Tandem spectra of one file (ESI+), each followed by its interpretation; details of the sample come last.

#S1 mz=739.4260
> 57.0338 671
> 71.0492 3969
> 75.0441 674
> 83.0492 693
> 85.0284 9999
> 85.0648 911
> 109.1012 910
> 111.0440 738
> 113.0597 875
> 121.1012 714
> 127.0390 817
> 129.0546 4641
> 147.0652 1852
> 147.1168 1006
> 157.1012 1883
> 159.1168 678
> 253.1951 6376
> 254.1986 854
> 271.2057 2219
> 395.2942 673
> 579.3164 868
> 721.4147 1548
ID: Tentatively CC1OC(OC2C(OC3CCC4(C)C(=CCC5C4CCC4(C)C5CC5OC6(CCC(CO)CO6)C(C)C54)C3)OC(CO)C(O)C2O)C(O)C(O)C1O or a related isomer (C39H62O13, [M+H]+). Likely class: Steroids and steroid derivatives. Elutes at 5.1 min.
Annotated peaks: 57.0338: C3H5O+ | 71.0492: C4H7O+ | 75.0441: C3H7O2+ | 83.0492: C5H7O+ | 85.0284: C4H5O2+ | 85.0648: C5H9O+ | 109.1012: C8H13+ | 111.0440: C6H7O2+ | 113.0597: C6H9O2+ | 127.0390: C6H7O3+ | 129.0546: C6H9O3+ | 147.0652: C6H11O4+ | 147.1168: C11H15+ | 157.1012: C12H13+ | 159.1168: C12H15+ | 253.1951: C19H25+ | 271.2057: C19H27O+ | 395.2942: C27H39O2+ | 579.3164: C31H47O10+ (loss of C8H16O3) | 721.4147: C39H61O12+ (loss of H2O)

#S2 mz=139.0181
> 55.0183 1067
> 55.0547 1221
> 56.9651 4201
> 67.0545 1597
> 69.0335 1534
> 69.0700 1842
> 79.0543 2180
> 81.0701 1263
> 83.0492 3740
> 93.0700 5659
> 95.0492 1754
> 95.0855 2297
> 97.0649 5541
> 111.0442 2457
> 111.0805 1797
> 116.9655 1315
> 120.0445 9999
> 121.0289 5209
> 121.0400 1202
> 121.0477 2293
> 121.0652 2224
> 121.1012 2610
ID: Reads as calcium adduct ion (CaC4H7N2O+). A better scan would help confirm this. Elutes at 5.0 min.

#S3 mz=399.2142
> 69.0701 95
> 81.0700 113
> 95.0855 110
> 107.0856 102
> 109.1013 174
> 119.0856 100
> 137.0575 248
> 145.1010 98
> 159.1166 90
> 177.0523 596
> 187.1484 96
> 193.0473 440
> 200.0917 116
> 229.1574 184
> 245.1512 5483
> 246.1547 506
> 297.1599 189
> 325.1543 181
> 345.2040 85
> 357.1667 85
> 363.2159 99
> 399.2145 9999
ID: Ion C22H32NaO5+, likely [M+Na]+ of C22H32O5; structure open. Elutes at 5.2 min.
Annotated peaks: 137.0575: C6H10NaO2+ | 177.0523: C8H10NaO3+ | 193.0473: C8H10NaO4+ | 245.1512: C14H22NaO2+ (loss of C8H10O3) | 399.2145: precursor

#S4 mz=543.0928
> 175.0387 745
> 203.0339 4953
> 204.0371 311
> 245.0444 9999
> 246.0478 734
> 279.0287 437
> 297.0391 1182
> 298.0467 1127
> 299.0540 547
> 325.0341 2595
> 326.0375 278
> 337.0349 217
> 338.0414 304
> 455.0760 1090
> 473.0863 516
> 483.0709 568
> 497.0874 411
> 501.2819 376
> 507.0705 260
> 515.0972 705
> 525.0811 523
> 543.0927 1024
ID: Ion C29H19O11+, likely [M+H]+ of C29H18O11; structure open. Elutes at 5.1 min.
Annotated peaks: 175.0387: C10H7O3+ | 203.0339: C11H7O4+ | 245.0444: C13H9O5+ | 297.0391: C16H9O6+ | 298.0467: C16H10O6+• | 325.0341: C17H9O7+ | 455.0760: C26H15O8+ (loss of C3H4O3) | 473.0863: C26H17O9+ (loss of C3H2O2) | 483.0709: C27H15O9+ (loss of C2H4O2) | 497.0874: C28H17O9+ (loss of CH2O2) | 515.0972: C28H19O10+ (loss of CO) | 525.0811: C29H17O10+ (loss of H2O) | 543.0927: precursor

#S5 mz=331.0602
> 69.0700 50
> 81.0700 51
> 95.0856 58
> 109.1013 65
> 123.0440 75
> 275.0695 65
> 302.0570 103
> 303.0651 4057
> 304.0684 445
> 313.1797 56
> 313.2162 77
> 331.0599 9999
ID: Ion formula probably C20H11O5+. Elutes at 5.0 min.
Structure candidates for C20H10O5 [M+H]+, most likely first: O=C1C(O)=c2c(c3ccc(=O)c4c(O)ccc2c4-3)-c2cccc(O)c21: 25% | other: 75%
Annotated peaks: 303.0651: C19H11O4+ (loss of CO) | 331.0599: precursor

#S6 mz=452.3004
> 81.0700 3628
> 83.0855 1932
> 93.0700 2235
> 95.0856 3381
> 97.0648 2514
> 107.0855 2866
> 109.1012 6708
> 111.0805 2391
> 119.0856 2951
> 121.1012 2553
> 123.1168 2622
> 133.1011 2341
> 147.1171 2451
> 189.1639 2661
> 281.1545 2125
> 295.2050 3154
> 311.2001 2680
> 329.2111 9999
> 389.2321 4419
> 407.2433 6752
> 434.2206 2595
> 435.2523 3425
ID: Ion C25H42NO6+, likely [M+NH4]+ of C25H38O6; structure open. Elutes at 5.1 min.
Annotated peaks: 81.0700: C6H9+ | 83.0855: C6H11+ | 93.0700: C7H9+ | 95.0856: C7H11+ | 97.0648: C6H9O+ | 107.0855: C8H11+ | 109.1012: C8H13+ | 111.0805: C7H11O+ | 119.0856: C9H11+ | 123.1168: C9H15+ | 133.1011: C10H13+ | 147.1171: C11H15+ | 189.1639: C14H21+ | 389.2321: C23H33O5+ (loss of C2H9NO) | 407.2433: C23H35O6+ (loss of C2H7N)

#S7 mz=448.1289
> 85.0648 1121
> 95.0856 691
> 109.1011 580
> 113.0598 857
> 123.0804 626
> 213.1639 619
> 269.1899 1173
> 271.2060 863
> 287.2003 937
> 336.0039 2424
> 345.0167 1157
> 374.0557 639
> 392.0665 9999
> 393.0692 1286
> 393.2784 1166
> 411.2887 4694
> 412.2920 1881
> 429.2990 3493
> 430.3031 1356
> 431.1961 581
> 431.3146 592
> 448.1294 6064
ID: Mass differences fit C4H8 to 392.0665. Small ions: 123.0804 C8H11O+, 113.0598 C6H9O2+, 109.1011 C8H13+, 95.0856 C7H11+, 85.0648 C5H9O+. No formula scored well. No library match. Elutes at 5.1 min.

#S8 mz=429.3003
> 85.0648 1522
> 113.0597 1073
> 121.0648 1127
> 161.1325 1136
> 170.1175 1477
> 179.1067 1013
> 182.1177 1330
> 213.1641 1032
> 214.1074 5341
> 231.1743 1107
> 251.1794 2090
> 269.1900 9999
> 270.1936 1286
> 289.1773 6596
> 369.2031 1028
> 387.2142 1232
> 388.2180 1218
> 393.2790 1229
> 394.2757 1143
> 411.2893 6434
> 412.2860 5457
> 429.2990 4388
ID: Ion C27H41O4+, likely [M+H]+ of C27H40O4; structure open. A better scan would help confirm this. Elutes at 5.3 min.
Structure candidates for C27H40O4 [M+H]+, most likely first: CC1C2C(CC3C4CCC5=CC(=O)CCC5(C)C4CCC32C)OC12CCC(C)(CO)O2 (in silico): 5% | CC1C2C(CC3C4CC=C5CC(=O)CCC5(C)C4CCC32C)OC12CCC(C)(O)CO2: 4% | CC(CCC1OC2CC3C4CCC5=CC(=O)CCC5(C)C4CCC3(C)C2C1C)C(=O)O: 3% | other: 88%
Annotated peaks: 85.0648: C5H9O+ | 113.0597: C6H9O2+ | 121.0648: C8H9O+ | 161.1325: C12H17+ | 179.1067: C11H15O2+ | 213.1641: C16H21+ | 231.1743: C16H23O+ (loss of C11H18O3) | 251.1794: C19H23+ (loss of C8H18O4) | 269.1900: C19H25O+ (loss of C8H16O3) | 393.2790: C27H37O2+ (loss of 2 H2O) | 411.2893: C27H39O3+ (loss of H2O) | 429.2990: precursor

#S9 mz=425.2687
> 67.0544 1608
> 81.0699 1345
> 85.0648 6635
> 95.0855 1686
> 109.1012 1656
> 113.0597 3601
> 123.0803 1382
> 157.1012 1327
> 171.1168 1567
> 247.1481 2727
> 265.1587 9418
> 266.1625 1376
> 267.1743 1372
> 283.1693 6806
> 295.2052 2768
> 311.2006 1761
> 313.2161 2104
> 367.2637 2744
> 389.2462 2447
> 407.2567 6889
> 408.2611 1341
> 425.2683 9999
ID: Ion formula probably C27H37O4+. Elutes at 5.2 min.
Annotated peaks: 67.0544: C5H7+ | 81.0699: C6H9+ | 85.0648: C5H9O+ | 95.0855: C7H11+ | 109.1012: C8H13+ | 113.0597: C6H9O2+ | 123.0803: C8H11O+ | 157.1012: C12H13+ | 171.1168: C13H15+ | 247.1481: C19H19+ (loss of C8H18O4) | 265.1587: C19H21O+ (loss of C8H16O3) | 267.1743: C19H23O+ (loss of C8H14O3) | 283.1693: C19H23O2+ (loss of C8H14O2) | 295.2052: C21H27O+ (loss of C6H10O3) | 311.2006: C21H27O2+ (loss of C6H10O2) | 313.2161: C21H29O2+ (loss of C6H8O2) | 367.2637: C25H35O2+ (loss of C2H2O2) | 425.2683: precursor

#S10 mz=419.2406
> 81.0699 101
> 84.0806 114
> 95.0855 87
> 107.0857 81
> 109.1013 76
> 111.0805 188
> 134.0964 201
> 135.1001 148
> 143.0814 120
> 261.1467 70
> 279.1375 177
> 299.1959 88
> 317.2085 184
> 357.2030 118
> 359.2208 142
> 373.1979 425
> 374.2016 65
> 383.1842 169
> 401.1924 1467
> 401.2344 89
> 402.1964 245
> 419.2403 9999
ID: The ion is C22H36NaO6+. A better scan would help confirm this. Elutes at 5.1 min.

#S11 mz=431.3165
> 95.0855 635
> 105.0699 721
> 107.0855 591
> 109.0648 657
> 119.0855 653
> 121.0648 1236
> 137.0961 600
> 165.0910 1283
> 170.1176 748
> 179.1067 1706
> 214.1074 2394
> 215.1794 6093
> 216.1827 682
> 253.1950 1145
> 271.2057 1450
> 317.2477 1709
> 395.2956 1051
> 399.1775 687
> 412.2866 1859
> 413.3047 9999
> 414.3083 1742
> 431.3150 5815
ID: Ion C27H43O4+, likely [M+H]+ of C27H42O4; structure open. Elutes at 5.2 min.
Structure candidates for C27H42O4 [M+H]+, most likely first: Hecogenin, CC1CCC2(OC1)OC1CC3C4CCC5CC(O)CCC5(C)C4CC(=O)C3(C)C1C2C: 8% | CC1CCC2(OC1)OC1CC3C4CCC5CCCCC5(C)C4CC(=O)C3(C)C1C2CO: 5% | CC1CCC2(OC1)OC1C(=O)C3C4CCC5CCCCC5(C)C4CCC3(C)C1C2CO: 5% | CC1CCC2(OC1)OC1CC3C4CCC5CC(O)CCC5(C)C4C(=O)CC3(C)C1C2C: 5% | CC1CCC2(OC1)OC1CC3C4CCC5CCCCC5(C)C4C(=O)CC3(C)C1C2CO: 4% | other: 73%
Annotated peaks: 95.0855: C7H11+ | 105.0699: C8H9+ | 107.0855: C8H11+ | 109.0648: C7H9O+ | 119.0855: C9H11+ | 121.0648: C8H9O+ | 137.0961: C9H13O+ | 165.0910: C10H13O2+ | 179.1067: C11H15O2+ | 215.1794: C16H23+ | 253.1950: C19H25+ (loss of C8H18O4) | 271.2057: C19H27O+ (loss of C8H16O3) | 317.2477: C21H33O2+ (loss of C6H10O2) | 395.2956: C27H39O2+ (loss of 2 H2O) | 413.3047: C27H41O3+ (loss of H2O) | 431.3150: precursor

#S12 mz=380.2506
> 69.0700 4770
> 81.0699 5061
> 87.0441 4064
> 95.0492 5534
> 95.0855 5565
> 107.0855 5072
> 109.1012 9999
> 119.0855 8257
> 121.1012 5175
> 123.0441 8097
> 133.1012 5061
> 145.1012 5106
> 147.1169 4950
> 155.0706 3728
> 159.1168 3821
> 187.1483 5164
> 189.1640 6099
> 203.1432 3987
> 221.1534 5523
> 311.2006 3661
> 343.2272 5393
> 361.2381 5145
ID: Ion C22H35O5+, likely [M+H]+ of C22H34O5; structure open. What was isolated is the M+1 isotope of that ion. Elutes at 5.1 min.

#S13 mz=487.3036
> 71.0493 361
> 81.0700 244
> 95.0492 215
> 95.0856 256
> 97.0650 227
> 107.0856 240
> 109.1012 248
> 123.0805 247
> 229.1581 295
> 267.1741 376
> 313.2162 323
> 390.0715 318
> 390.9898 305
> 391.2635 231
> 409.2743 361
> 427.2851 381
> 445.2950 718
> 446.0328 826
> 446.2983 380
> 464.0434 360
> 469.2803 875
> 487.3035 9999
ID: Ion formula probably C29H43O6+. A better scan would help confirm this. Elutes at 5.0 min.
Annotated peaks: 71.0493: C4H7O+ | 81.0700: C6H9+ | 95.0492: C6H7O+ | 95.0856: C7H11+ | 97.0650: C6H9O+ | 107.0856: C8H11+ | 109.1012: C8H13+ | 123.0805: C8H11O+ | 229.1581: C16H21O+ | 267.1741: C19H23O+ | 313.2162: C21H29O2+ (loss of C8H14O4) | 391.2635: C27H35O2+ (loss of C2H8O4) | 409.2743: C27H37O3+ (loss of C2H6O3) | 427.2851: C27H39O4+ (loss of C2H4O2) | 445.2950: C27H41O5+ (loss of C2H2O) | 487.3035: precursor

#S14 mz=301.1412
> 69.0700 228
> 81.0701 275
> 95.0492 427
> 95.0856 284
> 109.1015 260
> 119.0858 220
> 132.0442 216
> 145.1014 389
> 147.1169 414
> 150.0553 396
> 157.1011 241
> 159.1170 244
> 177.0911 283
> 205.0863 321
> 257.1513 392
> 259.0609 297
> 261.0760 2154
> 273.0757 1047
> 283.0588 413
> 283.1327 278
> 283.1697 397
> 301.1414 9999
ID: Ion formula probably C16H22NaO4+. A better scan would help confirm this. Elutes at 5.0 min.

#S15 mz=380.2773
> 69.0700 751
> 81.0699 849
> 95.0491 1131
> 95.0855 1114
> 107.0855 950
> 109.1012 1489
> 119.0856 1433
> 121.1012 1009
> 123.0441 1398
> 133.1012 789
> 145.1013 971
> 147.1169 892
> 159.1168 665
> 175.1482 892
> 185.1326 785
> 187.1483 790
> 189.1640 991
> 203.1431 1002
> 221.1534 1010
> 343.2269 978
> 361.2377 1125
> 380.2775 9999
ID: Small ions: 159.1168 C12H15+, 147.1169 C11H15+, 145.1013 C11H13+, 133.1012 C10H13+, 123.0441 C7H7O2+, 119.0856 C9H11+, 109.1012 C8H13+, 107.0855 C8H11+, 95.0855 C7H11+, 95.0491 C6H7O+, 81.0699 C6H9+, 69.0700 C5H9+. No formula scored well. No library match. Elutes at 5.0 min.

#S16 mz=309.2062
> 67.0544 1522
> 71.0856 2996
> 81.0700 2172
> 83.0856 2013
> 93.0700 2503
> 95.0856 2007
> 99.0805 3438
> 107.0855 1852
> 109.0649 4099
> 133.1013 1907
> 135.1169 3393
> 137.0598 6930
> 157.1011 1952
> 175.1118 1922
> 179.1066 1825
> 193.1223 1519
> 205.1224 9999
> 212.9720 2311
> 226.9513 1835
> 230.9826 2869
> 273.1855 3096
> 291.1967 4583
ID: Tentatively the lipid FA 18:4;O2 (C18H28O4, [M+H]+). Elutes at 5.2 min.
Annotated peaks: 67.0544: C5H7+ | 71.0856: C5H11+ | 81.0700: C6H9+ | 83.0856: C6H11+ | 93.0700: C7H9+ | 95.0856: C7H11+ | 99.0805: C6H11O+ | 107.0855: C8H11+ | 109.0649: C7H9O+ | 133.1013: C10H13+ (loss of C8H16O4) | 135.1169: C10H15+ (loss of C8H14O4) | 137.0598: C8H9O2+ (loss of C10H20O2) | 157.1011: C12H13+ (loss of C6H16O4) | 175.1118: C12H15O+ (loss of C6H14O3) | 179.1066: C11H15O2+ (loss of C7H14O2) | 193.1223: C12H17O2+ (loss of C6H12O2) | 205.1224: C13H17O2+ (loss of C5H12O2) | 273.1855: C18H25O2+ (loss of 2 H2O)

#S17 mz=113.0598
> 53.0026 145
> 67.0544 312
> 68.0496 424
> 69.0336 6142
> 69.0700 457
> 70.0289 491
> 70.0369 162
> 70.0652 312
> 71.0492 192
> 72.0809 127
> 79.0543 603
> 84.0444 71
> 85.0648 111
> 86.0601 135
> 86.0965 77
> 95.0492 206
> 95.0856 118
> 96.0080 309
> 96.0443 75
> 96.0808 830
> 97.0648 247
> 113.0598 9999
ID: [M+H-H2O]+ of C6H10O3; best candidate, uncertain: (Hydroxyethyl)methacrylate, C=C(C)C(=O)OCCO. Elutes at 5.0 min.
Structure candidates for C6H10O3 [M+H-H2O]+, most likely first: (Hydroxyethyl)methacrylate, C=C(C)C(=O)OCCO: 67% | other: 33%
Annotated peaks: 67.0544: C5H7+ (loss of CH2O2) | 69.0336: C4H5O+ (loss of C2H4O) | 69.0700: C5H9+ (loss of CO2) | 113.0598: precursor

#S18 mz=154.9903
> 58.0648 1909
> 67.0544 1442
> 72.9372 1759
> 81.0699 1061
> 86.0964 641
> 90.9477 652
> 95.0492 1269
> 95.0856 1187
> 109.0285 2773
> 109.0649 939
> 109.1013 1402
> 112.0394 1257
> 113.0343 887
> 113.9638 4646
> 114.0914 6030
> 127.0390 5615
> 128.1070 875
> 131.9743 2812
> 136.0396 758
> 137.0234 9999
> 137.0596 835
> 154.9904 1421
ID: Reads as iron adduct ion (FeC4H7N2O+). A better scan would help confirm this. Elutes at 5.3 min.

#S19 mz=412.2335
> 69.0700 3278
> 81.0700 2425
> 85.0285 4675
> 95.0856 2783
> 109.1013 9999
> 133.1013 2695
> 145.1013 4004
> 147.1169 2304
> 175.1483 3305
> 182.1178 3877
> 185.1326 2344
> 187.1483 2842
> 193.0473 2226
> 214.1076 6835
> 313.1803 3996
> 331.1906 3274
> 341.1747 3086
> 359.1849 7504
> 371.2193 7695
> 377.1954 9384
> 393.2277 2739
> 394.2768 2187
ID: Ion formula probably C21H34NO7+. Elutes at 4.9 min.
Annotated peaks: 69.0700: C5H9+ | 81.0700: C6H9+ | 85.0285: C4H5O2+ | 95.0856: C7H11+ | 109.1013: C8H13+ | 133.1013: C10H13+ | 145.1013: C11H13+ | 147.1169: C11H15+ | 175.1483: C13H19+ | 182.1178: C10H16NO2+ | 185.1326: C14H17+ | 187.1483: C14H19+ | 214.1076: C10H16NO4+ (loss of C11H18O3) | 313.1803: C20H25O3+ (loss of CH9NO4) | 331.1906: C20H27O4+ (loss of CH7NO3) | 341.1747: C21H25O4+ (loss of H9NO3) | 359.1849: C21H27O5+ (loss of 2 H2O + NH3) | 377.1954: C21H29O6+ (loss of H2O + NH3)

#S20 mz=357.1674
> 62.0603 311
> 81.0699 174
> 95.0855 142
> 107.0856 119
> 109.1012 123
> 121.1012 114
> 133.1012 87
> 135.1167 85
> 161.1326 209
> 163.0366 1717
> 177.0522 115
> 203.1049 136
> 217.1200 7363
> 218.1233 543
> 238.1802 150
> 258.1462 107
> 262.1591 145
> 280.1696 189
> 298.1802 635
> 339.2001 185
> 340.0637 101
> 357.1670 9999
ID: Ion C19H26NaO5+, likely [M+Na]+ of C19H26O5; structure open. Elutes at 5.2 min.
Annotated peaks: 163.0366: C7H8NaO3+ (loss of C12H18O2) | 217.1200: C12H18NaO2+ (loss of C7H8O3) | 357.1670: precursor

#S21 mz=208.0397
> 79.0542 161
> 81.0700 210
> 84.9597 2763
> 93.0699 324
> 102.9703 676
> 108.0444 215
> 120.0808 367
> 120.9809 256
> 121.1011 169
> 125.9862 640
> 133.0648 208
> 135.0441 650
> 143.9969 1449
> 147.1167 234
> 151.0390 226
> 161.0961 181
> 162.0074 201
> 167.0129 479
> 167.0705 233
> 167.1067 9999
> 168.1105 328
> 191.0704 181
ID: Reads as calcium adduct ion (CaC7H10N3O2+). Elutes at 5.2 min.

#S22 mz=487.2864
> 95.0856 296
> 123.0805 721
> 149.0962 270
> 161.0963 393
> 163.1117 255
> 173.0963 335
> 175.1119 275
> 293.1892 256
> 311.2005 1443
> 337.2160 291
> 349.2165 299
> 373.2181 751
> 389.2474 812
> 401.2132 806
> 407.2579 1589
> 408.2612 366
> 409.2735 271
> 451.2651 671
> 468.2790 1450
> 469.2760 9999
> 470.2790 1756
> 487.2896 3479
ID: Mass differences fit H2O to 469.2760. Small ions: 123.0805 C8H11O+. No formula scored well. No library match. Elutes at 5.3 min.

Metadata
Species: Alternaria
Acquired on: Q Exactive
Preparation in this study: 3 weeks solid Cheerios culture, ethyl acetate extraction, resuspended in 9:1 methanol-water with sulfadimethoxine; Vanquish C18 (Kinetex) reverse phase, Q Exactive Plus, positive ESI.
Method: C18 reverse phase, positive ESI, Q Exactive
Time: 3 weeks
Material: fungal culture extract
Extract: ethyl acetate
Dataset: Chemical and Genetic Fungal Diversity
MassIVE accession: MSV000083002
